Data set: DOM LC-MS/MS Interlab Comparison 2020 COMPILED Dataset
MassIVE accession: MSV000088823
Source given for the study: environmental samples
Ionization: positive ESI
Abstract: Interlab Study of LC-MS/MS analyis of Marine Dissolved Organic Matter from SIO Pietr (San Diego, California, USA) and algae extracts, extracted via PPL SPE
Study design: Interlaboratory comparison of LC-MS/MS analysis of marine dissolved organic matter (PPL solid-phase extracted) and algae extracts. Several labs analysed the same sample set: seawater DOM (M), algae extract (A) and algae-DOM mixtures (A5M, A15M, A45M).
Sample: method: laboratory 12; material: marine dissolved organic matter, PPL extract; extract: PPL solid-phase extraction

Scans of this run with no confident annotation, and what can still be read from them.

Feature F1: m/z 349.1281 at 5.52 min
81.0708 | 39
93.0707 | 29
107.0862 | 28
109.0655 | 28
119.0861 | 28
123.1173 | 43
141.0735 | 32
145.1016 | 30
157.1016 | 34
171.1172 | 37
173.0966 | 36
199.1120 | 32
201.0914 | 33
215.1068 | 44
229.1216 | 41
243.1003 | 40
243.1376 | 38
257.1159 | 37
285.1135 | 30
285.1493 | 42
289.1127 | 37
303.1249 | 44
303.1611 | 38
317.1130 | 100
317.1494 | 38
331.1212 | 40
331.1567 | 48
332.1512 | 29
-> Ion C18H21O7+, likely [M+H]+ of C18H20O7; structure open. (p = 0.85).
Peak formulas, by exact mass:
m/z 81.0708 C6H9+
m/z 93.0707 C7H9+
m/z 107.0862 C8H11+
m/z 109.0655 C7H9O+
m/z 119.0861 C9H11+
m/z 123.1173 C9H15+
m/z 157.1016 C12H13+
m/z 171.1172 C13H15+
m/z 173.0966 C12H13O+
m/z 199.1120 C14H15O+
m/z 201.0914 C13H13O2+
m/z 215.1068 C14H15O2+
m/z 285.1135 C17H17O4+ loss of CH2O2 + H2O
m/z 303.1249 C17H19O5+ loss of CH2O2

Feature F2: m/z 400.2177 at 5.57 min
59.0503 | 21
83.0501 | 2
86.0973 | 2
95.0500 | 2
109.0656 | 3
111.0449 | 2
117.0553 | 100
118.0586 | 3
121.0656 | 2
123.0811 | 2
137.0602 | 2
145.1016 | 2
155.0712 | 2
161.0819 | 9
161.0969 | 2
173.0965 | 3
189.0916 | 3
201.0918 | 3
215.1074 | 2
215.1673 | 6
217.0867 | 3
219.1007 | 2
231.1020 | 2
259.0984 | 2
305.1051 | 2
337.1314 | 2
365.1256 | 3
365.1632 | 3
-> [M+NH4]+ of C16H30O10; best candidate, uncertain: COC(=O)COCCOCCOCCOCCOCCOCC(=O)OC. (p = 0.57).
Peak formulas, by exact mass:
m/z 59.0503 C3H7O+
m/z 117.0553 C5H9O3+
m/z 161.0819 C7H13O4+
Possible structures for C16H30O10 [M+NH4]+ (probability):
COC(=O)COCCOCCOCCOCCOCCOCC(=O)OC: 0.57
something else: 0.43

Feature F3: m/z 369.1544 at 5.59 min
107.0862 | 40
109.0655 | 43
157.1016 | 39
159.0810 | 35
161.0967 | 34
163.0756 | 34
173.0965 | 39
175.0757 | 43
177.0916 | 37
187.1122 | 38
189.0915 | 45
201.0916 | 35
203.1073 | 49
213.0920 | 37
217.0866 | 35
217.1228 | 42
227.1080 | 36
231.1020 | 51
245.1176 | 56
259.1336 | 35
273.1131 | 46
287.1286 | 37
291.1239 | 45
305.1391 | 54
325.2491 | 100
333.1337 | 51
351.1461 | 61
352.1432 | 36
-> Ion C18H25O8+, likely [M+H]+ of C18H24O8; structure open. (p = 0.98).
Peak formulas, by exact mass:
m/z 107.0862 C8H11+
m/z 109.0655 C7H9O+
m/z 157.1016 C12H13+
m/z 159.0810 C11H11O+
m/z 161.0967 C11H13O+
m/z 163.0756 C10H11O2+
m/z 173.0965 C12H13O+
m/z 175.0757 C11H11O2+
m/z 177.0916 C11H13O2+
m/z 187.1122 C13H15O+
m/z 189.0915 C12H13O2+
m/z 201.0916 C13H13O2+
m/z 203.1073 C13H15O2+
m/z 217.0866 C13H13O3+
m/z 217.1228 C14H17O2+
m/z 227.1080 C15H15O2+
m/z 231.1020 C14H15O3+
m/z 245.1176 C15H17O3+
m/z 259.1336 C16H19O3+
m/z 273.1131 C16H17O4+ loss of C2H8O4
m/z 287.1286 C17H19O4+ loss of CH6O4
m/z 291.1239 C16H19O5+ loss of C2H6O3
m/z 305.1391 C17H21O5+ loss of CH2O2 + H2O
m/z 333.1337 C18H21O6+ loss of 2 H2O
m/z 351.1461 C18H23O7+ loss of H2O

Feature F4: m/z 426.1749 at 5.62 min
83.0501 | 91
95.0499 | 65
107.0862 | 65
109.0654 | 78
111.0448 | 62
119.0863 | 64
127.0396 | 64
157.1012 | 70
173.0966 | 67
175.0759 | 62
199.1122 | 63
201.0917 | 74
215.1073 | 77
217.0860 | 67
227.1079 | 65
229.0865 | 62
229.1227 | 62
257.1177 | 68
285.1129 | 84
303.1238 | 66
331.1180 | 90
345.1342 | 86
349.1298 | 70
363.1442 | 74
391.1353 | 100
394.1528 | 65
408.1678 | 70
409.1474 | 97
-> The ion is C20H28NO9+. (p = 0.99).
Peak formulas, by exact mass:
m/z 83.0501 C5H7O+
m/z 95.0499 C6H7O+
m/z 107.0862 C8H11+
m/z 109.0654 C7H9O+
m/z 111.0448 C6H7O2+
m/z 119.0863 C9H11+
m/z 127.0396 C6H7O3+
m/z 157.1012 C12H13+
m/z 173.0966 C12H13O+
m/z 175.0759 C11H11O2+
m/z 199.1122 C14H15O+
m/z 201.0917 C13H13O2+
m/z 215.1073 C14H15O2+
m/z 217.0860 C13H13O3+
m/z 227.1079 C15H15O2+
m/z 229.0865 C14H13O3+
m/z 229.1227 C15H17O2+
m/z 257.1177 C16H17O3+
m/z 285.1129 C17H17O4+
m/z 303.1238 C17H19O5+
m/z 331.1180 C18H19O6+ loss of C2H9NO3
m/z 345.1342 C19H21O6+ loss of CH7NO3
m/z 349.1298 C18H21O7+ loss of C2H7NO2
m/z 363.1442 C19H23O7+ loss of CH5NO2
m/z 394.1528 C19H24NO8+ loss of CH4O
m/z 408.1678 C20H26NO8+ loss of H2O

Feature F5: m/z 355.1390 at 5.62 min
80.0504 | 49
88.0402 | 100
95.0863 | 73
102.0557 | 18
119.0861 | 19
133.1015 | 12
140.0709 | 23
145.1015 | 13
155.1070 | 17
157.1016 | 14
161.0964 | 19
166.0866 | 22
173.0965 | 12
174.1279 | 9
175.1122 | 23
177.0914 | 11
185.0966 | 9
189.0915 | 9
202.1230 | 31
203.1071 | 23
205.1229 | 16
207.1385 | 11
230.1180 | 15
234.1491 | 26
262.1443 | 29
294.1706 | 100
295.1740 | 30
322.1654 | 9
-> Ion formula probably C17H23O8+. Another ion of the same compound would help confirm this. Much of the strong signal is not assigned to this ion.

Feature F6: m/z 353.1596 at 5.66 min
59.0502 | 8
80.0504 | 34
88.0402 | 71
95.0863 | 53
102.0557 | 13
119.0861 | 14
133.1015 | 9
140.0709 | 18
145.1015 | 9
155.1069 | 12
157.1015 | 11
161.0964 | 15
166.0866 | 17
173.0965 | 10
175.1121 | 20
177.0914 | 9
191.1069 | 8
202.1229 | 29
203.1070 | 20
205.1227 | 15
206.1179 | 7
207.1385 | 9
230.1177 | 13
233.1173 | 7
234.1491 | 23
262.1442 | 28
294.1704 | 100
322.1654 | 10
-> Ion formula probably C18H25O7+. Another ion of the same compound would help confirm this. Much of the strong signal is not assigned to this ion.

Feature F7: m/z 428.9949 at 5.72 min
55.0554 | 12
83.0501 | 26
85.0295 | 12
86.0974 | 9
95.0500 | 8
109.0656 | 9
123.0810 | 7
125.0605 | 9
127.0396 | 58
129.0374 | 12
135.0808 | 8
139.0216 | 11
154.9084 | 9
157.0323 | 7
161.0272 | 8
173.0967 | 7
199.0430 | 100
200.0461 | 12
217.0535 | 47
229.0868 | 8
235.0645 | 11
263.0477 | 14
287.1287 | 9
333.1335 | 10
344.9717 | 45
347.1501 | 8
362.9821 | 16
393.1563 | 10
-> Fragments with one fitting formula: 127.0396 C6H7O3+, 125.0605 C7H9O2+, 109.0656 C7H9O+, 95.0500 C6H7O+, 86.0974 C5H12N+, 85.0295 C4H5O2+, 83.0501 C5H7O+.

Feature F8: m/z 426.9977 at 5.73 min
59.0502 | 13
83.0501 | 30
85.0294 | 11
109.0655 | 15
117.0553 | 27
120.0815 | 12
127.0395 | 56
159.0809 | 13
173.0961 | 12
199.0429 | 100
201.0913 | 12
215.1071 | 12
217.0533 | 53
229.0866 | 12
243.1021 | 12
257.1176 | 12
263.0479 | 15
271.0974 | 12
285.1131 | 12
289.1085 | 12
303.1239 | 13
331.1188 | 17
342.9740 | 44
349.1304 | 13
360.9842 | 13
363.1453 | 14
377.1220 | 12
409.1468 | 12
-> Fragments with one fitting formula: 127.0395 C6H7O3+, 120.0815 C8H10N+, 117.0553 C5H9O3+, 109.0655 C7H9O+, 85.0294 C4H5O2+, 83.0501 C5H7O+.

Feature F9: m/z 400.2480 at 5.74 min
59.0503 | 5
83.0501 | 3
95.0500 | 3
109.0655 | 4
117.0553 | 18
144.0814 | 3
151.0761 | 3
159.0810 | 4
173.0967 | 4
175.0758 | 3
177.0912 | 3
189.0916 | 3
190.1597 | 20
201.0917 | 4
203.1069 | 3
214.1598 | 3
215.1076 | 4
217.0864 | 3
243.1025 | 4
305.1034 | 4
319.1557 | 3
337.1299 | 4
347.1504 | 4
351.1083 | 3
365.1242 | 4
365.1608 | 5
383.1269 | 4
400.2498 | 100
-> Ion formula probably C24H34NO4+. (p = 0.82).
Peak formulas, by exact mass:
m/z 59.0503 C3H7O+
m/z 83.0501 C5H7O+
m/z 95.0500 C6H7O+
m/z 109.0655 C7H9O+
m/z 117.0553 C5H9O3+
m/z 144.0814 C10H10N+
m/z 151.0761 C9H11O2+
m/z 159.0810 C11H11O+
m/z 173.0967 C12H13O+
m/z 175.0758 C11H11O2+
m/z 177.0912 C11H13O2+
m/z 189.0916 C12H13O2+
m/z 190.1597 C13H20N+
m/z 201.0917 C13H13O2+
m/z 203.1069 C13H15O2+
m/z 214.1598 C15H20N+
m/z 215.1076 C14H15O2+
m/z 217.0864 C13H13O3+
m/z 243.1025 C15H15O3+
m/z 400.2498 precursor

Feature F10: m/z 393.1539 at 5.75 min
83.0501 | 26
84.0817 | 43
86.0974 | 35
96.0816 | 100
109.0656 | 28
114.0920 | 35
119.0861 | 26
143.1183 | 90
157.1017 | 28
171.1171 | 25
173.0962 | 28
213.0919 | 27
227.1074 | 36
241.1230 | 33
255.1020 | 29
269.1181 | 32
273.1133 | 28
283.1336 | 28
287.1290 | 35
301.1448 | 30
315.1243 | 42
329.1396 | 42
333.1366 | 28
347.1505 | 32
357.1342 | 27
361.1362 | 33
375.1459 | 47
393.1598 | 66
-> Neutral losses: H2O to 375.1459, 2 H2O to 357.1342, CH2O2 to 347.1505, CH2O2 + H2O to 329.1396. Fragments with one fitting formula: 171.1171 C13H15+, 157.1017 C12H13+, 143.1183 C7H15N2O+, 119.0861 C9H11+, 114.0920 C6H12NO+, 109.0656 C7H9O+, 96.0816 C6H10N+, 86.0974 C5H12N+, 84.0817 C5H10N+, 83.0501 C5H7O+.

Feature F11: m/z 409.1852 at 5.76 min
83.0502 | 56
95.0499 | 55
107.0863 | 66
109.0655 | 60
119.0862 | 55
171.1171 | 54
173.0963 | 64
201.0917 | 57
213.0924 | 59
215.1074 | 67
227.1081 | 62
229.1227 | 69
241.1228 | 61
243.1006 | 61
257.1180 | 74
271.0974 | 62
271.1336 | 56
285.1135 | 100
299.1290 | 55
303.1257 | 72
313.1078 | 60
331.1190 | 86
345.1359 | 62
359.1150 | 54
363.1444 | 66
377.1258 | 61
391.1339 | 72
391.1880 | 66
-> Ion C21H29O8+, likely [M+H]+ of C21H28O8; structure open. (p = 0.89).
Peak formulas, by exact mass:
m/z 83.0502 C5H7O+
m/z 95.0499 C6H7O+
m/z 107.0863 C8H11+
m/z 109.0655 C7H9O+
m/z 119.0862 C9H11+
m/z 171.1171 C13H15+
m/z 173.0963 C12H13O+
m/z 201.0917 C13H13O2+
m/z 213.0924 C14H13O2+
m/z 215.1074 C14H15O2+
m/z 227.1081 C15H15O2+
m/z 229.1227 C15H17O2+
m/z 241.1228 C16H17O2+
m/z 257.1180 C16H17O3+
m/z 271.1336 C17H19O3+
m/z 299.1290 C18H19O4+
m/z 313.1078 C18H17O5+ loss of C3H12O3
m/z 331.1190 C18H19O6+ loss of C3H10O2
m/z 345.1359 C19H21O6+ loss of C2H8O2
m/z 363.1444 C19H23O7+ loss of C2H6O

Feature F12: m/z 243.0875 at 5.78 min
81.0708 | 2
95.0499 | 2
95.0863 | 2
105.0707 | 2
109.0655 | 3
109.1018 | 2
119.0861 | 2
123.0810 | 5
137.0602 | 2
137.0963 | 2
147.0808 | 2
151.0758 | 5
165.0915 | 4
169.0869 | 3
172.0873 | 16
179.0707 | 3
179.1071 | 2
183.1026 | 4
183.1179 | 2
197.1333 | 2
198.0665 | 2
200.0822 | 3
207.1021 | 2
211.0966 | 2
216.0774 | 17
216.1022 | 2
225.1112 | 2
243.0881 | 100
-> [M+H]+ of C12H10N4O2; best candidate, uncertain: lumichrome, Cc1cc2nc3[nH]c(=O)[nH]c(=O)c3nc2cc1C. Likely class: Pteridines and derivatives. (p = 0.62).
Peak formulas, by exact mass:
m/z 95.0499 C6H7O+
m/z 105.0707 C8H9+
m/z 119.0861 C9H11+
m/z 137.0602 C8H9O2+
m/z 147.0808 C10H11O+ loss of C2N4O
m/z 172.0873 C10H10N3+ loss of C2HNO2
m/z 179.0707 C8H9N3O2+•
m/z 198.0665 C11H8N3O+ loss of CH3NO
m/z 200.0822 C11H10N3O+ loss of HNCO
m/z 216.0774 C11H10N3O2+ loss of HCN
m/z 243.0881 precursor
Possible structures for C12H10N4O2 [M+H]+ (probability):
lumichrome, Cc1cc2nc3[nH]c(=O)[nH]c(=O)c3nc2cc1C: 0.62
7,9-dimethyl-1H-benzo[g]pteridine-2,4-dione, Cc1cc(C)c2nc3[nH]c(=O)[nH]c(=O)c3nc2c1: 0.03
something else: 0.35

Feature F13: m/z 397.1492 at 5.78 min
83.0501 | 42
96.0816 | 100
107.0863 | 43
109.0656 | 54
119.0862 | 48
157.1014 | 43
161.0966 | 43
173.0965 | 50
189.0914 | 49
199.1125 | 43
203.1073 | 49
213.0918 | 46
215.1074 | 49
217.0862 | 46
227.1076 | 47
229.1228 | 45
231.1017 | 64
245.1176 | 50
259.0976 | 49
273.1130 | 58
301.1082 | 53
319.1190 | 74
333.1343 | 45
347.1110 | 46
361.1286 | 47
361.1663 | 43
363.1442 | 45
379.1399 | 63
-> Ion C19H25O9+, likely [M+H]+ of C19H24O9; structure open. (p = 0.90).
Peak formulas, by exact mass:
m/z 83.0501 C5H7O+
m/z 107.0863 C8H11+
m/z 109.0656 C7H9O+
m/z 119.0862 C9H11+
m/z 157.1014 C12H13+
m/z 161.0966 C11H13O+
m/z 173.0965 C12H13O+
m/z 189.0914 C12H13O2+
m/z 199.1125 C14H15O+
m/z 203.1073 C13H15O2+
m/z 213.0918 C14H13O2+
m/z 215.1074 C14H15O2+
m/z 217.0862 C13H13O3+
m/z 227.1076 C15H15O2+
m/z 229.1228 C15H17O2+
m/z 231.1017 C14H15O3+
m/z 245.1176 C15H17O3+
m/z 259.0976 C15H15O4+
m/z 273.1130 C16H17O4+
m/z 301.1082 C17H17O5+ loss of C2H8O4
m/z 319.1190 C17H19O6+ loss of C2H6O3
m/z 333.1343 C18H21O6+ loss of CH2O2 + H2O
m/z 361.1286 C19H21O7+ loss of 2 H2O
m/z 379.1399 C19H23O8+ loss of H2O

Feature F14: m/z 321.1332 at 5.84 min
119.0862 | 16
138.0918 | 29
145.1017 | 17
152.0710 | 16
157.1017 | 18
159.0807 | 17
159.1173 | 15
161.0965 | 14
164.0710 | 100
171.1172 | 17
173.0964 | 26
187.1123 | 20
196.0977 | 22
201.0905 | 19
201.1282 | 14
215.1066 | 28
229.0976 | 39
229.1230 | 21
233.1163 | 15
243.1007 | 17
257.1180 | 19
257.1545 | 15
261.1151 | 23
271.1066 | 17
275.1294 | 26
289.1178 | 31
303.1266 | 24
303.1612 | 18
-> The ion is C17H21O6+. May be an in-source fragment.

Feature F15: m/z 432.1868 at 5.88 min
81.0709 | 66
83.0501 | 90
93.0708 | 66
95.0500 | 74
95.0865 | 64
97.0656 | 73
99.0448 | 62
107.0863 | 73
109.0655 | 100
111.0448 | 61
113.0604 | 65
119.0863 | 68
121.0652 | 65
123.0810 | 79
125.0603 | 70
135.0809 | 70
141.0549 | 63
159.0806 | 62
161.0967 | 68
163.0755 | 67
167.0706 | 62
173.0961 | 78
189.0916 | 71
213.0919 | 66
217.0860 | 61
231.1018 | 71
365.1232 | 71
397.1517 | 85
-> Ion formula probably C19H30NO10+. Another ion of the same compound would help confirm this. (p = 0.70).
Peak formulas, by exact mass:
m/z 81.0709 C6H9+
m/z 83.0501 C5H7O+
m/z 93.0708 C7H9+
m/z 95.0500 C6H7O+
m/z 95.0865 C7H11+
m/z 97.0656 C6H9O+
m/z 99.0448 C5H7O2+
m/z 107.0863 C8H11+
m/z 109.0655 C7H9O+
m/z 111.0448 C6H7O2+
m/z 113.0604 C6H9O2+
m/z 119.0863 C9H11+
m/z 121.0652 C8H9O+
m/z 125.0603 C7H9O2+
m/z 141.0549 C7H9O3+
m/z 159.0806 C11H11O+
m/z 161.0967 C11H13O+
m/z 163.0755 C10H11O2+
m/z 167.0706 C9H11O3+
m/z 173.0961 C12H13O+
m/z 189.0916 C12H13O2+
m/z 213.0919 C14H13O2+
m/z 217.0860 C13H13O3+
m/z 231.1018 C14H15O3+
m/z 397.1517 C19H25O9+ loss of H2O + NH3

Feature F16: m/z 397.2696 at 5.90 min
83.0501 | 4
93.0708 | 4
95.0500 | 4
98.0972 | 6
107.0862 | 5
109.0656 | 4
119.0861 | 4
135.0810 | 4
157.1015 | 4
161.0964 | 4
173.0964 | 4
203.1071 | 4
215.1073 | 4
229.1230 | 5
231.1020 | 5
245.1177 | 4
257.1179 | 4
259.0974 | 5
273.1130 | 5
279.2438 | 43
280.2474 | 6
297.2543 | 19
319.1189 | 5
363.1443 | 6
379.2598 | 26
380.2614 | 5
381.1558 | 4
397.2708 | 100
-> Ion formula probably C21H37N2O5+. (p = 0.68).
Peak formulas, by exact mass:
m/z 83.0501 C5H7O+
m/z 93.0708 C7H9+
m/z 95.0500 C6H7O+
m/z 98.0972 C6H12N+
m/z 107.0862 C8H11+
m/z 109.0656 C7H9O+
m/z 119.0861 C9H11+
m/z 157.1015 C12H13+
m/z 161.0964 C11H13O+
m/z 173.0964 C12H13O+
m/z 203.1071 C13H15O2+
m/z 215.1073 C14H15O2+
m/z 279.2438 C17H31N2O+
m/z 297.2543 C17H33N2O2+
m/z 379.2598 C21H35N2O4+ loss of H2O
m/z 397.2708 precursor

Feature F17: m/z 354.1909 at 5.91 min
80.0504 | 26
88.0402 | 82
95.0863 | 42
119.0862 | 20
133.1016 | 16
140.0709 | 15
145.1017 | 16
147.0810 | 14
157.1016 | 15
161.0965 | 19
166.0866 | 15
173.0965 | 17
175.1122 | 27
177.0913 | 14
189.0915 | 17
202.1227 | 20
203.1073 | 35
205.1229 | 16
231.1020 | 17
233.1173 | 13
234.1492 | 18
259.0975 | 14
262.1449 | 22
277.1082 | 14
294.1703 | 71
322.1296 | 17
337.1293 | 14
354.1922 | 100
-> Ion C18H28NO6+, likely [M+H]+ of C18H27NO6; structure open. (p = 0.87).
Peak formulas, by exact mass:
m/z 80.0504 C5H6N+
m/z 88.0402 C3H6NO2+
m/z 95.0863 C7H11+
m/z 119.0862 C9H11+
m/z 140.0709 C7H10NO2+
m/z 147.0810 C10H11O+
m/z 157.1016 C12H13+
m/z 161.0965 C11H13O+
m/z 166.0866 C9H12NO2+
m/z 173.0965 C12H13O+
m/z 175.1122 C12H15O+
m/z 177.0913 C11H13O2+
m/z 189.0915 C12H13O2+
m/z 202.1227 C13H16NO+
m/z 203.1073 C13H15O2+
m/z 205.1229 C13H17O2+
m/z 234.1492 C14H20NO2+
m/z 259.0975 C15H15O4+ loss of C3H13NO2
m/z 262.1449 C15H20NO3+ loss of C3H8O3
m/z 277.1082 C15H17O5+ loss of C3H11NO
m/z 294.1703 C16H24NO4+ loss of C2H4O2
m/z 354.1922 precursor

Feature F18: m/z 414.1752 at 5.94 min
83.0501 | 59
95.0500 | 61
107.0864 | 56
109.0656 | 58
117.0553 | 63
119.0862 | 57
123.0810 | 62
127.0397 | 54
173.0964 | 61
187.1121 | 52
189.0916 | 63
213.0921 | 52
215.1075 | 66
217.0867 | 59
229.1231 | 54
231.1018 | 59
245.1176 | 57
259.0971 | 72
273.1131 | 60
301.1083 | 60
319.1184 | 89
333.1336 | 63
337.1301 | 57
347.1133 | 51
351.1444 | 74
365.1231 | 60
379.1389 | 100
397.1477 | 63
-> Ion formula probably C19H28NO9+. (p = 0.81).
Peak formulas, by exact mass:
m/z 83.0501 C5H7O+
m/z 95.0500 C6H7O+
m/z 107.0864 C8H11+
m/z 109.0656 C7H9O+
m/z 117.0553 C5H9O3+
m/z 119.0862 C9H11+
m/z 127.0397 C6H7O3+
m/z 173.0964 C12H13O+
m/z 187.1121 C13H15O+
m/z 189.0916 C12H13O2+
m/z 213.0921 C14H13O2+
m/z 215.1075 C14H15O2+
m/z 217.0867 C13H13O3+
m/z 229.1231 C15H17O2+
m/z 231.1018 C14H15O3+
m/z 245.1176 C15H17O3+
m/z 273.1131 C16H17O4+
m/z 301.1083 C17H17O5+
m/z 319.1184 C17H19O6+ loss of C2H9NO3
m/z 333.1336 C18H21O6+ loss of CH7NO3
m/z 337.1301 C17H21O7+ loss of C2H7NO2
m/z 347.1133 C18H19O7+ loss of CH9NO2
m/z 351.1444 C18H23O7+ loss of CH5NO2
Possible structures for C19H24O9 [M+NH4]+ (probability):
Hirsutolide, CC(=O)OCC1=C2C(=CC3(C)CCC(O)(O3)C(C)(O)CC2OC(C)=O)OC1=O: 0.20
something else: 0.80

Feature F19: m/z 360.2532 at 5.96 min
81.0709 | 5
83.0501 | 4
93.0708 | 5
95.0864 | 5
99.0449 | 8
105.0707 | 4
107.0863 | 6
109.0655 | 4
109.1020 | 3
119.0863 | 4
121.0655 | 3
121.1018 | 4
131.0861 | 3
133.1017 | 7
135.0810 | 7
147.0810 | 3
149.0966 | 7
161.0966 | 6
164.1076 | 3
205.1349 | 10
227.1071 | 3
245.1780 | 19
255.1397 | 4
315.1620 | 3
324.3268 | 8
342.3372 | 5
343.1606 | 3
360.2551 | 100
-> Ion formula probably C22H34NO3+. (p = 0.88).
Peak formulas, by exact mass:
m/z 81.0709 C6H9+
m/z 83.0501 C5H7O+
m/z 93.0708 C7H9+
m/z 95.0864 C7H11+
m/z 99.0449 C5H7O2+
m/z 105.0707 C8H9+
m/z 107.0863 C8H11+
m/z 109.0655 C7H9O+
m/z 109.1020 C8H13+
m/z 119.0863 C9H11+
m/z 121.0655 C8H9O+
m/z 131.0861 C10H11+
m/z 147.0810 C10H11O+
m/z 149.0966 C10H13O+
m/z 161.0966 C11H13O+
m/z 164.1076 C10H14NO+
m/z 245.1780 C16H23NO+•
m/z 360.2551 precursor
